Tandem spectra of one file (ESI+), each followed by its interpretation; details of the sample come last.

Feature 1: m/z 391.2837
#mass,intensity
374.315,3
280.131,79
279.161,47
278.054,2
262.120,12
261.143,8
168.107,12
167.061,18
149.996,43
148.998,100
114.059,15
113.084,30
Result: Likely formula C24H38O4 ([M+H]+, ion C24H39O4+). Some main peaks are unassigned, so the spectrum may be mixed. Elutes at 1631 s.

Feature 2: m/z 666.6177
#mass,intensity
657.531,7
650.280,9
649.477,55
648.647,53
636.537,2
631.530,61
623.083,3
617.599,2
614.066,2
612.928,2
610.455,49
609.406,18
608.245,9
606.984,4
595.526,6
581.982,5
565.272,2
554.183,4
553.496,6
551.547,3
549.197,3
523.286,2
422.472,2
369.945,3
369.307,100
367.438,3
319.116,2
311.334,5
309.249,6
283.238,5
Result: Composition C45H80NO2+; not identified further. This scan alone may not settle the call. Some main peaks are unassigned, so the spectrum may be mixed. Elutes at 1711 s.

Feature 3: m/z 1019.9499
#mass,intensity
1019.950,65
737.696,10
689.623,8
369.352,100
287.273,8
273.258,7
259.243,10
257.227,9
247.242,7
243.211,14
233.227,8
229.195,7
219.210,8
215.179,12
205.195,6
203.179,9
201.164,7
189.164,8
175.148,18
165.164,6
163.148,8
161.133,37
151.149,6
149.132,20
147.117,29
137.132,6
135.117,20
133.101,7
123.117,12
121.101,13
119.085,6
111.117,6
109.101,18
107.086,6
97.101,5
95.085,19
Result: Low-mass fragments fit 165.164 C12H21+, 163.148 C12H19+, 161.133 C12H17+, 151.149 C11H19+, 149.132 C11H17+, 147.117 C11H15+, 137.132 C10H17+, 135.117 C10H15+, 133.101 C10H13+, 123.117 C9H15+, 121.101 C9H13+, 119.085 C9H11+, 111.117 C8H15+, 109.101 C8H13+, 107.086 C8H11+, 97.101 C7H13+, 95.085 C7H11+. No formula scored well. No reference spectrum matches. Elutes at 1743 s.

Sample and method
Organism: Homo sapiens
Instrument: LTQ Velos ETD
Sample: clinical group: reference population, no known metabolic disease; material: cerebrospinal fluid; method: LC-MS/MS lipidomics, positive mode
Data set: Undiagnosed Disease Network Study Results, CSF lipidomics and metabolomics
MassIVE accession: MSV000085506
